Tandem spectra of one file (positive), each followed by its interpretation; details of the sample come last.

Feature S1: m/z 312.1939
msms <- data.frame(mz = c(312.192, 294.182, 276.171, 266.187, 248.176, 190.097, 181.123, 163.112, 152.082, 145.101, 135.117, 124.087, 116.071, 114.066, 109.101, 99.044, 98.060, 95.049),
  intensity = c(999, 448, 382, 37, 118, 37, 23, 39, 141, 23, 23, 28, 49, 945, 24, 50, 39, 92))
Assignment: Formula candidates: C15H26N3O4+ (score 0.62, explains 92%). Top candidate: [M+H]+ of C15H25N3O4. Under C15H26N3O4+: peaks explained: 294.182 C15H24N3O3+, 276.171 C15H22N3O2+, 248.176 C14H22N3O+, 163.112 C11H15O+, 152.082 C7H10N3O+, 114.066 C4H8N3O+, 99.044 C5H7O2+, 98.060 C5H8NO+, 95.049 C6H7O+. RT 87 s.

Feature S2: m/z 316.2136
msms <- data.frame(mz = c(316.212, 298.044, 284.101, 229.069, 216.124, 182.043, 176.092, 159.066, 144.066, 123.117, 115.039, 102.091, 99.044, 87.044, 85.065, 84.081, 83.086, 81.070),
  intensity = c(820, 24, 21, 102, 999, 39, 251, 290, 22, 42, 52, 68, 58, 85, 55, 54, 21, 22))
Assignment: Tentatively COC(=O)CCC(=O)OCCN1C(C)(C)CC(O)CC1(C)C (C16H29NO5, [M+H]+). RT 88 s.
Structure candidates for C16H29NO5 [M+H]+, most likely first: 65% COC(=O)CCC(=O)OCCN1C(C)(C)CC(O)CC1(C)C | 6% C=C(CC(=O)OC)OOCCN1C(C)(C)CC(O)CC1(C)C | 3% COC(=O)CCC(=O)OCCN1C(C)(C)CCC(O)C1(C)C | 26% other
Peak assignments: 316.212 = C16H30NO5+ precursor | 216.124 = C10H18NO4+ (loss of C6H12O) | 176.092 = C7H14NO4+ (loss of C9H16O) | 159.066 = C7H11O4+ (loss of C9H19NO) | 123.117 = C9H15+ (loss of C7H15NO5) | 115.039 = C5H7O3+ | 102.091 = C5H12NO+ | 99.044 = C5H7O2+ | 87.044 = C4H7O2+ | 85.065 = C5H9O+ | 84.081 = C5H10N+

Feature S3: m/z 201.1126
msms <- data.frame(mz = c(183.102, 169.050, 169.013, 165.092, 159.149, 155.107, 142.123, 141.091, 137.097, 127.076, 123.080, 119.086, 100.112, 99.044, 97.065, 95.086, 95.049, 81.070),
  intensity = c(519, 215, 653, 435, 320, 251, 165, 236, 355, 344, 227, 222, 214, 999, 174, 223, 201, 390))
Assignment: C10H17O4+; most likely C10H16O4 as [M+H]+. No structure assigned. RT 92 s.
Structure candidates for C10H16O4 [M+H]+, most likely first: 31% 6,9-dioxo-decanoic acid, CC(=O)CCC(=O)CCCCC(=O)O | 69% other
Peak assignments: 183.102 = C10H15O3+ (loss of H2O) | 165.092 = C10H13O2+ (loss of 2 H2O) | 155.107 = C9H15O2+ (loss of CH2O2) | 141.091 = C8H13O2+ (loss of C2H4O2) | 137.097 = C9H13O+ (loss of CH2O2 + H2O) | 127.076 = C7H11O2+ (loss of C3H6O2) | 123.080 = C8H11O+ (loss of C2H6O3) | 119.086 = C9H11+ (loss of CH6O4) | 99.044 = C5H7O2+ (loss of C5H10O2) | 97.065 = C6H9O+ (loss of C4H8O3) | 95.086 = C7H11+ (loss of C3H6O4) | 95.049 = C6H7O+ (loss of C4H10O3) | 81.070 = C6H9+ (loss of C4H8O4)

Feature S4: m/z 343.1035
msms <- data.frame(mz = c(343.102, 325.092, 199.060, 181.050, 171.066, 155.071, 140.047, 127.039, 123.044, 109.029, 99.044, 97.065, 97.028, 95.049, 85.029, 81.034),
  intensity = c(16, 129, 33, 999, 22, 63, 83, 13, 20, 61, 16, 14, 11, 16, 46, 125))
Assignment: [M+H-H2O]+ of C15H20O10; a weak lead is COc1cc(C(=O)OCC2OC(O)C(O)C(O)C2O)cc(OC)c1O or something close to it. Likely class: Tannins. RT 92 s.
Structure candidates for C15H20O10 [M+H-H2O]+, most likely first: 59% COc1cc(C(=O)OCC2OC(O)C(O)C(O)C2O)cc(OC)c1O | 5% Benzoic acid + 1O, 2MeO, O-Hex, COc1cc(C(=O)OC2OC(CO)C(O)C(O)C2O)cc(OC)c1O | 36% other
Peak assignments: 343.102 = C15H19O9+ precursor | 325.092 = C15H17O8+ (loss of H2O) | 181.050 = C9H9O4+ (loss of C6H10O5) | 155.071 = C8H11O3+ (loss of C7H8O6) | 109.029 = C6H5O2+ | 85.029 = C4H5O2+ | 81.034 = C5H5O+

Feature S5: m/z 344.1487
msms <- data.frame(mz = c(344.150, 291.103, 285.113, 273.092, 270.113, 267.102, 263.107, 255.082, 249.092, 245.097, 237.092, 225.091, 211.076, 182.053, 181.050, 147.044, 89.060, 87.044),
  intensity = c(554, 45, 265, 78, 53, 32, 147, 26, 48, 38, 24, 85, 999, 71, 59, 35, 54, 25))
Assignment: Ion formula probably C19H22NO5+. RT 100 s.
Peak assignments: 344.150 = C19H22NO5+ precursor | 291.103 = C19H15O3+ (loss of 2 H2O + NH3) | 285.113 = C17H17O4+ (loss of C2H5NO) | 273.092 = C19H13O2+ (loss of H9NO3) | 270.113 = C16H16NO3+ (loss of C3H6O2) | 263.107 = C18H15O2+ (loss of CH7NO3) | 249.092 = C17H13O2+ (loss of C2H9NO3) | 225.091 = C15H13O2+ (loss of C4H9NO3) | 211.076 = C14H11O2+ (loss of C5H11NO3) | 181.050 = C9H9O4+ (loss of C10H13NO)

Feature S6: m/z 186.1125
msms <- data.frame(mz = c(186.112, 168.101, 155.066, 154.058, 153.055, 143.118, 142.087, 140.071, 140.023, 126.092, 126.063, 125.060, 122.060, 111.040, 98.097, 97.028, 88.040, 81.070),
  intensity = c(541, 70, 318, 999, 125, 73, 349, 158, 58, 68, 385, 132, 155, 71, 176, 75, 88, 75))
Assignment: Ion formula probably C9H16NO3+. A better scan would help confirm this. RT 102 s.

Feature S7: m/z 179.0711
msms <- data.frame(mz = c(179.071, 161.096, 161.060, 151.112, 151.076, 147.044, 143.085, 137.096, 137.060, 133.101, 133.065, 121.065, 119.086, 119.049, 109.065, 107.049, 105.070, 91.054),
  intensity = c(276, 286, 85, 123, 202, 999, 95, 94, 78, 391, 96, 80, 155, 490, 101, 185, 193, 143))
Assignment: [M+H]+ of C10H10O3; a weak lead is Methyl 4-hydroxycinnamate, COC(=O)C=Cc1ccc(O)cc1 or something close to it. RT 103 s.
Structure candidates for C10H10O3 [M+H]+, most likely first: 34% Methyl 4-hydroxycinnamate, COC(=O)C=Cc1ccc(O)cc1 | 7% Coniferyl aldehyde, COc1cc(C=CC=O)ccc1O | 59% other
Peak assignments: 179.071 = C10H11O3+ precursor | 161.060 = C10H9O2+ (loss of H2O) | 151.076 = C9H11O2+ (loss of CO) | 147.044 = C9H7O2+ (loss of CH4O) | 137.060 = C8H9O2+ (loss of C2H2O) | 133.065 = C9H9O+ (loss of CH2O2) | 121.065 = C8H9O+ (loss of C2H2O2) | 119.049 = C8H7O+ (loss of C2H4O2) | 109.065 = C7H9O+ (loss of C3H2O2) | 107.049 = C7H7O+ (loss of C3H4O2) | 105.070 = C8H9+ (loss of C2H2O3) | 91.054 = C7H7+ (loss of C3H4O3)

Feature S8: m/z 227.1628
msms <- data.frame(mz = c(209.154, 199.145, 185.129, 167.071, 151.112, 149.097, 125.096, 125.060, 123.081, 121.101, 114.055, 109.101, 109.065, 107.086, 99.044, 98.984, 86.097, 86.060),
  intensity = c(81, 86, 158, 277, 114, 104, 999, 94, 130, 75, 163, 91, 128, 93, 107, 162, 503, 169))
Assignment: Fragments with one fitting formula: 151.112 C10H15O+, 125.060 C7H9O2+, 123.081 C8H11O+, 109.101 C8H13+, 109.065 C7H9O+, 107.086 C8H11+, 99.044 C5H7O2+. RT 105 s.

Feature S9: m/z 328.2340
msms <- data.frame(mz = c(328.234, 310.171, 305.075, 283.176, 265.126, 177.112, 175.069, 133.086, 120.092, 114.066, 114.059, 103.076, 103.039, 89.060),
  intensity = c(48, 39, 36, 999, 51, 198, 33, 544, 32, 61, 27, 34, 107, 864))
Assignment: Tentatively CCOCCOCCOCCOCCOCCOCCO (C14H30O7, [M+NH4]+). Likely class: Organooxygen compounds. RT 106 s.
Structure candidates for C14H30O7 [M+NH4]+, most likely first: 62% CCOCCOCCOCCOCCOCCOCCO | 38% other
Peak assignments: 328.234 = C14H34NO7+ precursor | 283.176 = C12H27O7+ (loss of C2H7N) | 177.112 = C8H17O4+ (loss of C6H17NO3) | 133.086 = C6H13O3+ (loss of C8H21NO4) | 103.039 = C4H7O3+ | 89.060 = C4H9O2+

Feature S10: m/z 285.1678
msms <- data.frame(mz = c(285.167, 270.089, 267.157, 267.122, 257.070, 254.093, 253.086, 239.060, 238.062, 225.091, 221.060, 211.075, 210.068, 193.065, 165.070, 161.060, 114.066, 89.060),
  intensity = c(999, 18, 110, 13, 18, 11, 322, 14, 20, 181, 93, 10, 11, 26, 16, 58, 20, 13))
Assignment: Precursor loses H2O to 267.157. Fragments with one fitting formula: 114.066 C4H8N3O+. RT 108 s.

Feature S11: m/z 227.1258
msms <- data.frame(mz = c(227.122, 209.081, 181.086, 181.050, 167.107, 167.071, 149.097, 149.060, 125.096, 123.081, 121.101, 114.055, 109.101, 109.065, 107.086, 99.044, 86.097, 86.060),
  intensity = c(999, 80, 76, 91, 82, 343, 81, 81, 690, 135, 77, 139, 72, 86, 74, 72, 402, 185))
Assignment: Fragments with one fitting formula: 86.097 C5H12N+. Commonly read as 86.097 (leucine or isoleucine immonium), though other structures fit. RT 109 s.

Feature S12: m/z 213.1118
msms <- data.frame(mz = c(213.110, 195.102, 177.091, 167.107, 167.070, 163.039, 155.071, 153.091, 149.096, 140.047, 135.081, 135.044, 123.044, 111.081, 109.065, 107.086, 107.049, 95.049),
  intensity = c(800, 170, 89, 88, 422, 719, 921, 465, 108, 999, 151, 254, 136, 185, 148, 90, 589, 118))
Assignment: Precursor loses H2O to 195.102, C2H6O to 167.070, C2H4O2 to 153.091, CH2O2 + H2O to 149.096. Fragments with one fitting formula: 155.071 C8H11O3+, 135.081 C9H11O+, 123.044 C7H7O2+, 111.081 C7H11O+, 109.065 C7H9O+, 107.086 C8H11+, 107.049 C7H7O+, 95.049 C6H7O+. RT 112 s.

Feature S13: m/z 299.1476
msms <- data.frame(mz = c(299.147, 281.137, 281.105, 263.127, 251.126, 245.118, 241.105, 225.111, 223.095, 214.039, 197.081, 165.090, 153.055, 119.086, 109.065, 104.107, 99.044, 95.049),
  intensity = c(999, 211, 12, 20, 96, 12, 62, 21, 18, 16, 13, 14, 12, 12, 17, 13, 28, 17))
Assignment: C13H24NaO6+; most likely C13H24O6 as [M+Na]+. No structure assigned. RT 113 s.
Peak assignments: 299.147 = C13H24NaO6+ precursor | 281.137 = C13H22NaO5+ (loss of H2O) | 251.126 = C12H20NaO4+ (loss of CH4O2) | 241.105 = C10H18NaO5+ (loss of C3H6O) | 225.111 = C10H18NaO4+ (loss of C3H6O2) | 223.095 = C10H16NaO4+ (loss of C3H8O2) | 197.081 = C10H13O4+ (loss of C3H11NaO2) | 165.090 = C8H14NaO2+ (loss of C5H10O4) | 153.055 = C8H9O3+ (loss of C5H15NaO3) | 119.086 = C9H11+ (loss of C4H13NaO6) | 109.065 = C7H9O+ (loss of C6H15NaO5) | 99.044 = C5H7O2+ | 95.049 = C6H7O+

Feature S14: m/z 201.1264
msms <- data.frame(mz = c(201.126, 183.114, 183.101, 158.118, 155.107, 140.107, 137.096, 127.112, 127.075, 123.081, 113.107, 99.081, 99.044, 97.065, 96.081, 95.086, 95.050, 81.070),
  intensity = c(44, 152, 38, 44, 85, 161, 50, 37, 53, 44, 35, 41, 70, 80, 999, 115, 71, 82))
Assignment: Fragments with one fitting formula: 97.065 C6H9O+, 95.086 C7H11+, 95.050 C6H7O+, 81.070 C6H9+. RT 114 s.

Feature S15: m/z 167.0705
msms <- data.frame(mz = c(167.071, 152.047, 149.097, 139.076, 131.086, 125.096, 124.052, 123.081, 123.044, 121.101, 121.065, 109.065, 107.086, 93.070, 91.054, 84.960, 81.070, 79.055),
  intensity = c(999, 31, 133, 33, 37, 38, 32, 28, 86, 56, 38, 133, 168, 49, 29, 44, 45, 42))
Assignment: C9H11O3+; most likely C9H10O3 as [M+H]+. No structure assigned. RT 116 s.
Peak assignments: 167.071 = C9H11O3+ precursor | 152.047 = C8H8O3+• | 139.076 = C8H11O2+ (loss of CO) | 124.052 = C7H8O2+• | 123.081 = C8H11O+ (loss of CO2) | 123.044 = C7H7O2+ (loss of C2H4O) | 121.065 = C8H9O+ (loss of CH2O2) | 109.065 = C7H9O+ (loss of C2H2O2) | 93.070 = C7H9+ (loss of C2H2O3) | 91.054 = C7H7+ (loss of C2H4O3) | 81.070 = C6H9+ (loss of C3H2O3) | 79.055 = C6H7+ (loss of C3H4O3)

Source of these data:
Species named by the depositors: Homo sapiens
Instrument: Q Exactive
Study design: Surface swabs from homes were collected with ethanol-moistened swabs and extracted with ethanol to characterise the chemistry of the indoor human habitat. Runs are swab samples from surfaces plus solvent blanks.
Setting: house
Extract: ethanol
Material: surface swab
Study: Homechem LCMS data
